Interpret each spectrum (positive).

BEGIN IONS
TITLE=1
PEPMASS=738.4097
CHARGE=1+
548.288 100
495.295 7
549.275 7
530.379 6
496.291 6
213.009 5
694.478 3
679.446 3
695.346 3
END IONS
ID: Ranked ion formulas (unconfirmed): C35H64NO13S+ 0.40. Retention time: 26.3 min.

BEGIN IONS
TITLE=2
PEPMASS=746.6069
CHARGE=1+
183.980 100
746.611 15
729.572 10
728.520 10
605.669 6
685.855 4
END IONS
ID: Tentative composition C42H85NO7P+. Retention time: 26.0 min.

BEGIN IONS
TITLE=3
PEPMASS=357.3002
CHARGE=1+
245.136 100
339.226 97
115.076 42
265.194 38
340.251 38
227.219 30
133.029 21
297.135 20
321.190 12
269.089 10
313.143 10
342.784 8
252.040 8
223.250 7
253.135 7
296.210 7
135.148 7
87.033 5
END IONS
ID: Tentative composition C21H41O4+. Much of the strong signal is not assigned to this ion. Retention time: 27.8 min.

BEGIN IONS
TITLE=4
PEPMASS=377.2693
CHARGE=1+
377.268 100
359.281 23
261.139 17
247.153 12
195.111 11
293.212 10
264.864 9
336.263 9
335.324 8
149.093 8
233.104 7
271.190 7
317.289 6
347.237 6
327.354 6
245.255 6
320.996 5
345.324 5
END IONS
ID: Tentative composition C23H37O4+. A better scan would help confirm this. Retention time: 26.9 min.

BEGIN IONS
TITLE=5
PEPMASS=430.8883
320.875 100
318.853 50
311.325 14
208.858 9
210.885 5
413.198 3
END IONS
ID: Likely inorganic or metal-containing ion. Retention time: 27.8 min.

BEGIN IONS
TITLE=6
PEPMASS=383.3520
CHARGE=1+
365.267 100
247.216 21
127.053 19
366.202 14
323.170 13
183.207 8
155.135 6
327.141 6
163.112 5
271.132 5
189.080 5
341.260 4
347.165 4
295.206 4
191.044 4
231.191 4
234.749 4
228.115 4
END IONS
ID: Composition C24H47O3+; not identified further. A better scan would help confirm this. Retention time: 27.8 min.

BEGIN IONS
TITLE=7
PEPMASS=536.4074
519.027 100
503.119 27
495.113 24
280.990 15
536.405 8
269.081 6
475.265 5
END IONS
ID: Composition C28H59NO6P+; not identified further. A better scan would help confirm this. Much of the strong signal is not assigned to this ion. Retention time: 26.2 min.

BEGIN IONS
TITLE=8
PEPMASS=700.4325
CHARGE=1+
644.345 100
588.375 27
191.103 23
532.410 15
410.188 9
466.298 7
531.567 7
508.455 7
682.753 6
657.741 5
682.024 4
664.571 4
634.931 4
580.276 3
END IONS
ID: Tentative composition C42H58N3O6+. Another ion of the same compound would help confirm this. Retention time: 27.5 min.

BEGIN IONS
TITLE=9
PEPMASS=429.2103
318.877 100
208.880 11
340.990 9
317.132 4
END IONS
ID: Tentative composition C20H38NaO4S2+. Another ion of the same compound would help confirm this. Much of the strong signal is not assigned to this ion. Retention time: 27.8 min.

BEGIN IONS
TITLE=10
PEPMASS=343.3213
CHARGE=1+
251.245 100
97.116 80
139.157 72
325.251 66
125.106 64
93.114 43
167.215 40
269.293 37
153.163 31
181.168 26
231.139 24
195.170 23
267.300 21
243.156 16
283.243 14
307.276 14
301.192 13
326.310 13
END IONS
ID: Tentative composition C21H43O3+. A better scan would help confirm this. Much of the strong signal is not assigned to this ion. Retention time: 27.2 min.

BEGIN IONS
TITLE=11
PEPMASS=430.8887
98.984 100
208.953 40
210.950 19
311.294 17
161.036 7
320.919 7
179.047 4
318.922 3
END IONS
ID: Likely inorganic or metal-containing ion. Retention time: 26.7 min.

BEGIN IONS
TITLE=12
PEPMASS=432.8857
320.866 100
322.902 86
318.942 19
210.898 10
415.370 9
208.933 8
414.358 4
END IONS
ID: Likely inorganic or metal-containing ion. A better scan would help confirm this. Retention time: 28.2 min.

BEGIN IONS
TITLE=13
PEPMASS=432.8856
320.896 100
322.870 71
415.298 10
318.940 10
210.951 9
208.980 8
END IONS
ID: Likely inorganic or metal-containing ion. A better scan would help confirm this. Retention time: 27.1 min.

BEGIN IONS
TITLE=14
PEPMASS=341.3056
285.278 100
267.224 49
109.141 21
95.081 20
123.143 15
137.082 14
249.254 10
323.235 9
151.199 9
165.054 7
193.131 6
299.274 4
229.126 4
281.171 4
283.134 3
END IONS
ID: Tentative composition C21H41O3+. Retention time: 27.6 min.

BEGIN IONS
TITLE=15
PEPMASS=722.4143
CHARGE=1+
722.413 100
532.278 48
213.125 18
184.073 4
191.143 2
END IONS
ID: [M+Na]+ of C42H57N3O6; best candidate, uncertain: Antioxidant TH-1790, Cc1cc(C(C)(C)C)c(O)c(C)c1Cn1c(=O)n(Cc2c(C)cc(C(C)(C)C)c(O)c2C)c(=O)n(Cc2c(C)cc(C(C)(C)C)c(O)c2C)c1=O. Retention time: 27.4 min.
Ranked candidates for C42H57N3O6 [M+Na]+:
Antioxidant TH-1790, Cc1cc(C(C)(C)C)c(O)c(C)c1Cn1c(=O)n(Cc2c(C)cc(C(C)(C)C)c(O)c2C)c(=O)n(Cc2c(C)cc(C(C)(C)C)c(O)c2C)c1=O 0.57
CCc1cc(Cn2c(=O)n(Cc3cc(CC)c(O)c(C(C)(C)C)c3)c(=O)n(Cc3cc(CC)c(O)c(C(C)(C)C)c3)c2=O)cc(C(C)(C)C)c1O 0.04
CC(C)c1cc(Cn2c(=O)n(Cc3cc(C(C)C)c(O)c(C(C)C)c3)c(=O)n(Cc3cc(C(C)C)c(O)c(C(C)C)c3)c2=O)cc(C(C)C)c1O 0.04
not listed 0.35
Peak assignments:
722.413: C42H57N3NaO6+ precursor
532.278: C29H39N3NaO5+ (C13H18O lost)
213.125: C13H18NaO+
191.143: C13H19O+
184.073: C10H11NNaO+

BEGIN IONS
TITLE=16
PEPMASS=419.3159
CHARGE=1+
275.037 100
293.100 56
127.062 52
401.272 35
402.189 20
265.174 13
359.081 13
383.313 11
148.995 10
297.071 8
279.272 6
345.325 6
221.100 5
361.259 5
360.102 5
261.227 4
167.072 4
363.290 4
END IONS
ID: Composition C26H43O4+; not identified further. A better scan would help confirm this. Much of the strong signal is not assigned to this ion. Retention time: 26.2 min.

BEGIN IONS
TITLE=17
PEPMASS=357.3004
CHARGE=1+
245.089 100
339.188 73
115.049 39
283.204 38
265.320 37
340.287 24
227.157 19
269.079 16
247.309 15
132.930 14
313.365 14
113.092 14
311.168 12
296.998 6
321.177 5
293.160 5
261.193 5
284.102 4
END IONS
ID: Composition C21H41O4+; not identified further. A better scan would help confirm this. Much of the strong signal is not assigned to this ion. Retention time: 26.7 min.

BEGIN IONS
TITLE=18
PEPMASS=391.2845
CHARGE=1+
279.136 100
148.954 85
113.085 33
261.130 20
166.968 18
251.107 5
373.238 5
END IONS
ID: Tentative composition C24H39O4+. A better scan would help confirm this. Much of the strong signal is not assigned to this ion. Retention time: 26.9 min.

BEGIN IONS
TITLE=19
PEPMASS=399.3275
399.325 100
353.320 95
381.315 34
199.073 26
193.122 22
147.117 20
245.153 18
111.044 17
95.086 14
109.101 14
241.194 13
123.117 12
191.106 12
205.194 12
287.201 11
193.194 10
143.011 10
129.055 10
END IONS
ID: Tentative composition C27H43O2+. Retention time: 27.1 min.
Peak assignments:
399.325: C27H43O2+ precursor
381.315: C27H41O+ (H2O lost)
353.320: C26H41+ (CH2O2 lost)
287.201: C19H27O2+ (C8H16 lost)
245.153: C16H21O2+ (C11H22 lost)
241.194: C18H25+ (C9H18O2 lost)
205.194: C15H25+ (C12H18O2 lost)
193.194: C14H25+
193.122: C12H17O2+
191.106: C12H15O2+
147.117: C11H15+
123.117: C9H15+
111.044: C6H7O2+
109.101: C8H13+
95.086: C7H11+

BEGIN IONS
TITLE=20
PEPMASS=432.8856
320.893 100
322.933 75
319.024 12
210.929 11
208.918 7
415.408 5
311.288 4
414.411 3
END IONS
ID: Likely inorganic or metal-containing ion. A better scan would help confirm this. Retention time: 26.1 min.

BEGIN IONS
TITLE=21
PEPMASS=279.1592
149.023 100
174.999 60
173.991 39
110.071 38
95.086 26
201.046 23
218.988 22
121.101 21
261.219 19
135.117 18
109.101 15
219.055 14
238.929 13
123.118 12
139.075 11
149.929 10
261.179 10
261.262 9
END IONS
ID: Tentative composition C16H23O4+. Retention time: 27.0 min.

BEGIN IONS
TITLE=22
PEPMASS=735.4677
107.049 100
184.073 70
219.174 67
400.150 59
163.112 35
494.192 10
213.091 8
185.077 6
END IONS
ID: Fragments with one fitting formula: 163.112 C11H15O+, 107.049 C7H7O+. Retention time: 26.3 min.

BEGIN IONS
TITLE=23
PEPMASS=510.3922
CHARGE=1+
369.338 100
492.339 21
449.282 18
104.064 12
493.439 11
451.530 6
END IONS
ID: Tentative composition C26H57NO6P+. Retention time: 26.5 min.

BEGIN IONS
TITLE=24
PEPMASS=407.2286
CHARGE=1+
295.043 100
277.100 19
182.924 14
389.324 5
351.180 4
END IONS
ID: Composition C20H39O4S2+; not identified further. A better scan would help confirm this. Much of the strong signal is not assigned to this ion. Retention time: 27.5 min.

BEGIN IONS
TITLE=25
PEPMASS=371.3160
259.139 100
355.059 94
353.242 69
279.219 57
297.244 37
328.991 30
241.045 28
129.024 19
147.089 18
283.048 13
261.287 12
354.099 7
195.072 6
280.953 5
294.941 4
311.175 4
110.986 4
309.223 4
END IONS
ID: Composition C22H43O4+; not identified further. A better scan would help confirm this. Much of the strong signal is not assigned to this ion. Retention time: 26.2 min.

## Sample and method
Organism or sample type: Homo sapiens
MS platform: LTQ Orbitrap Velos
Method: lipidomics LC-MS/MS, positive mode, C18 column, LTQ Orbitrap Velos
Strain: Calu-3
Time: 36 h
Material: cultured lung cells, lipid extract
Treatment: mock infection
Extract: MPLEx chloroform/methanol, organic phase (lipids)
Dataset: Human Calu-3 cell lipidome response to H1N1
